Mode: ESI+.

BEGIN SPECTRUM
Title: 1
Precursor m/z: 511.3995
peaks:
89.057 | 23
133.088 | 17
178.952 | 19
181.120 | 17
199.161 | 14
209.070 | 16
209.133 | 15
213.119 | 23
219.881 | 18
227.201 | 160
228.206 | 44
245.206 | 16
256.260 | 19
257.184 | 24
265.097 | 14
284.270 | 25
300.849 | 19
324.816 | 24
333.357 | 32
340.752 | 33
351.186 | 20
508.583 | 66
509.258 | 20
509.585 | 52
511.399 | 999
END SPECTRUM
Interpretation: Best ion formula, uncertain: C28H56NaO6+. A better scan would help confirm this. tR 8.7 min.

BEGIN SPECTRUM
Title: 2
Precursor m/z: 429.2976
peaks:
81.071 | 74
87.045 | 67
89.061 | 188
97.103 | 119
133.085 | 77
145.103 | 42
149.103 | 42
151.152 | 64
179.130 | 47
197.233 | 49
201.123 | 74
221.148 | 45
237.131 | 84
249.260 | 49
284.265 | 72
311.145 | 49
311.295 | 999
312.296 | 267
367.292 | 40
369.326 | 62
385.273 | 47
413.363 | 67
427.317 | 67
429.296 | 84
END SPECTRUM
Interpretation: Low-mass fragments fit 87.045 C4H7O2+, 81.071 C6H9+. No confident formula. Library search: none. tR 8.0 min.

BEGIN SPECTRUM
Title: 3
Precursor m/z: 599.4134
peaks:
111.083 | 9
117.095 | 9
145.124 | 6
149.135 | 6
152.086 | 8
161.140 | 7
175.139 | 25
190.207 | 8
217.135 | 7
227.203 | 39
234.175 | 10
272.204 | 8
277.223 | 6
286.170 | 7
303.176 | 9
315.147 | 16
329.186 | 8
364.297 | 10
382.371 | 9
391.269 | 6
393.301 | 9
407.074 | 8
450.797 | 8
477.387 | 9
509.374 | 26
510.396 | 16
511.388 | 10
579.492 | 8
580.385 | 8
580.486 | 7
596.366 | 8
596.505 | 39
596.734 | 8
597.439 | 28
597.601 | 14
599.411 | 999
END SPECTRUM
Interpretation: Best ion formula, uncertain: C33H59O9+. A better scan would help confirm this. tR 8.5 min.

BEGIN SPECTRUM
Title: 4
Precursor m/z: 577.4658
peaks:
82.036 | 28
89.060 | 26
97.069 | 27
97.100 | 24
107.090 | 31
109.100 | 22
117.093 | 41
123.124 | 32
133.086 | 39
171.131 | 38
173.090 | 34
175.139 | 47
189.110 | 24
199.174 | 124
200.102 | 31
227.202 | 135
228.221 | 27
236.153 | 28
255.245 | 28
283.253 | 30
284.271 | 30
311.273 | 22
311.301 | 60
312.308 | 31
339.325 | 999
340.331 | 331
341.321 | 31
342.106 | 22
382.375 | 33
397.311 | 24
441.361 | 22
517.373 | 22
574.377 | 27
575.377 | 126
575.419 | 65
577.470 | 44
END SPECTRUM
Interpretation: Best ion formula, uncertain: C32H65O8+. A better scan would help confirm this. tR 8.7 min.
Possible structures for C32H64O8 [M+H]+ (probability): CCCCCCCCCCCCCCCCCC(=O)OCCCCOCCOCCOCCOCCOCCO, p=0.10 | CCCCCCCCC=CCCCCCCCCOCCOCCOCCOCCOCCOCCOCCO, p=0.03 | not listed, p=0.87
Fragment ions: m/z 339.325 C22H43O2+ | m/z 577.470 C32H65O8+ precursor

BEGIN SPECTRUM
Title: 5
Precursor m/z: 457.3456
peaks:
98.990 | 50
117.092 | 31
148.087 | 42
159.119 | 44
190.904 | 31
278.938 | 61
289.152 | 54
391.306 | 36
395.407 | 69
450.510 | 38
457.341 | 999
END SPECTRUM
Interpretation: Best ion formula, uncertain: C28H45N2O3+. A better scan would help confirm this. tR 8.9 min.

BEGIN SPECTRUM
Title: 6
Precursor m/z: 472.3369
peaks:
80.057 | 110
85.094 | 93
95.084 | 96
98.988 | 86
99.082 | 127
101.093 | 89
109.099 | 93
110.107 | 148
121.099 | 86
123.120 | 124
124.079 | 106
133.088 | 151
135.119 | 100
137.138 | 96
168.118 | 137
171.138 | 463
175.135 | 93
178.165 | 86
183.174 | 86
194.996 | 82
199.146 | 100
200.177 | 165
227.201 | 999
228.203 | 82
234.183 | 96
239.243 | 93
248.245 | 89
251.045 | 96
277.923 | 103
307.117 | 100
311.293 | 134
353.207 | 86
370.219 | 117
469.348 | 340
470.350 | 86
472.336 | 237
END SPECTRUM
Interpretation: Low-mass fragments fit 171.138 C10H19O2+. No confident formula. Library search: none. tR 7.9 min.

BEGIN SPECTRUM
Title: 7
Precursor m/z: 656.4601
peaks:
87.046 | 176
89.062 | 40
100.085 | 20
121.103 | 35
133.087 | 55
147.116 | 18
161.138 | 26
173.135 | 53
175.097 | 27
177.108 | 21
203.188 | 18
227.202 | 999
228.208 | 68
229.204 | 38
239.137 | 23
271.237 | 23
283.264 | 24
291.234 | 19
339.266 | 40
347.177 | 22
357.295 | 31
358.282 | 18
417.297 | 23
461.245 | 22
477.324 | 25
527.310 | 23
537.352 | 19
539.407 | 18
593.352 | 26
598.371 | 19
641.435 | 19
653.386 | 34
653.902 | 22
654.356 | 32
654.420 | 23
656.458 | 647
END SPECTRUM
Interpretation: Best ion formula, uncertain: C32H66NO12+. A better scan would help confirm this. tR 6.8 min.

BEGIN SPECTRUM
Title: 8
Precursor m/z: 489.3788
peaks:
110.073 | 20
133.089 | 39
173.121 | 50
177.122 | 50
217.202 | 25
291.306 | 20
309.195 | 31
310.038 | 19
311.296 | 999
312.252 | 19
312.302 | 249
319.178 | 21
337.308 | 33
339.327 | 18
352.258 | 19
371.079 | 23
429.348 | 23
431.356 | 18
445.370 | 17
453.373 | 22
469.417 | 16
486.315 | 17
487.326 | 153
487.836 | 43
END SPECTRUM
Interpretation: Ion formula C27H53O7+; adduct and structure open. A better scan would help confirm this. tR 8.5 min.

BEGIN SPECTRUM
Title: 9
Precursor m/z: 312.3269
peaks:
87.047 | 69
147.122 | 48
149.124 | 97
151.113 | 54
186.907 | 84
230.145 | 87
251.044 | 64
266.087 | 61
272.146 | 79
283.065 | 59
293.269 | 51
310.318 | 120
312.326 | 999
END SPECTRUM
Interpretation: Best ion formula, uncertain: C20H42NO+. A better scan would help confirm this. tR 9.0 min.

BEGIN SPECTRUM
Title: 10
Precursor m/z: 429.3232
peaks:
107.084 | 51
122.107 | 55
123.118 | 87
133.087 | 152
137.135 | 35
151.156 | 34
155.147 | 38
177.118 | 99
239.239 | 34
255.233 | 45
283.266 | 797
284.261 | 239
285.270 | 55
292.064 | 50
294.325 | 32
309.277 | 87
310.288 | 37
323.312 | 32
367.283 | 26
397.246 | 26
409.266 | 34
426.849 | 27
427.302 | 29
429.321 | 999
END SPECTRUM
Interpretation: Best ion formula, uncertain: C24H45O6+. A better scan would help confirm this. tR 7.6 min.

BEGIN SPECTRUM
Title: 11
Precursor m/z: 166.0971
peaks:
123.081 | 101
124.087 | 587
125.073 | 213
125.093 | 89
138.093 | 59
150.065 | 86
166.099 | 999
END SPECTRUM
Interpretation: Mass differences fit C2H2O to 124.087. Low-mass fragments fit 123.081 C8H11O+. No confident formula. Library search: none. tR 8.5 min.

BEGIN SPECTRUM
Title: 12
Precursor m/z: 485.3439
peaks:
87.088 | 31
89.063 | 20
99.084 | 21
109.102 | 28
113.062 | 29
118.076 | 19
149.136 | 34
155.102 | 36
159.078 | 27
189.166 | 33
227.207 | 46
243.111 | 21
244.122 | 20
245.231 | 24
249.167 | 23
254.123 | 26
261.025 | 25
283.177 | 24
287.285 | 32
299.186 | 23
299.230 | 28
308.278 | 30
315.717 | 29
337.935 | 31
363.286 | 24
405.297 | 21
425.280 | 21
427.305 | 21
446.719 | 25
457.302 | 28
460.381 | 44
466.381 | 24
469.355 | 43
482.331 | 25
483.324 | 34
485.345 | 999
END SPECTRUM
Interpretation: Best ion formula, uncertain: C27H49O7+. A better scan would help confirm this. tR 7.3 min.

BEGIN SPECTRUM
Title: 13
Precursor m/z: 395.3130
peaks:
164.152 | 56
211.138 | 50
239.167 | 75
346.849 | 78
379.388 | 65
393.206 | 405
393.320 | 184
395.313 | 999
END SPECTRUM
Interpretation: Best ion formula, uncertain: C24H43O4+. A better scan would help confirm this. tR 8.3 min.

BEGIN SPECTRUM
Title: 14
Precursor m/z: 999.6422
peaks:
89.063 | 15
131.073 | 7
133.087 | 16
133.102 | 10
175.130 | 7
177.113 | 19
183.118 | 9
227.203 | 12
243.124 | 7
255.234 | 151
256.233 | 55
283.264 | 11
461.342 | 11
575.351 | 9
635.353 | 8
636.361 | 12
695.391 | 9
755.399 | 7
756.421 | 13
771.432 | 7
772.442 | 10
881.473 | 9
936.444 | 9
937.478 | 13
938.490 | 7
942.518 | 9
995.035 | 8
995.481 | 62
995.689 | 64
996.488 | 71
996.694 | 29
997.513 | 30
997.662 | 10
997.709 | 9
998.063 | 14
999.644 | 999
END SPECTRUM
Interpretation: Best ion formula, uncertain: C48H96NaO19+. Another ion of the same compound would help confirm this. tR 6.8 min.

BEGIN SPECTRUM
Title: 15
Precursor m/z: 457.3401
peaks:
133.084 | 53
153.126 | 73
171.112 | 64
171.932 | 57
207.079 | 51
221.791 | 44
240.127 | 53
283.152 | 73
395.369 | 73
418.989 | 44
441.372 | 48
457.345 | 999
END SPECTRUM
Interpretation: Best ion formula, uncertain: C28H45N2O3+. A better scan would help confirm this. tR 8.9 min.

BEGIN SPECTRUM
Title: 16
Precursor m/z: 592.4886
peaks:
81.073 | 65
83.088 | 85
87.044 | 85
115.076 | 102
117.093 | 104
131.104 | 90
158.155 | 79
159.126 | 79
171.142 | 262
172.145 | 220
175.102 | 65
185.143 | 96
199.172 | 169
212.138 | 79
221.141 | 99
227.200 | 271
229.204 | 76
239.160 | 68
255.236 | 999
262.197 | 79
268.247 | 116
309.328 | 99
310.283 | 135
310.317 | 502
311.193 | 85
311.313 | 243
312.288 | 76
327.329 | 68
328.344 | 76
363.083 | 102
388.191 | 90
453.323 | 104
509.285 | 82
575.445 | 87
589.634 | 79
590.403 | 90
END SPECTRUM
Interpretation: Low-mass fragments fit 115.076 C6H11O2+, 87.044 C4H7O2+. No confident formula. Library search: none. tR 8.8 min.

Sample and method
Organism: Homo sapiens
Acquired on: maXis
Study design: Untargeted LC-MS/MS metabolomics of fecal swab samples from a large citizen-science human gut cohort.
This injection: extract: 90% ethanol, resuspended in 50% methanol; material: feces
Title: AmericanGut3K dataset
MassIVE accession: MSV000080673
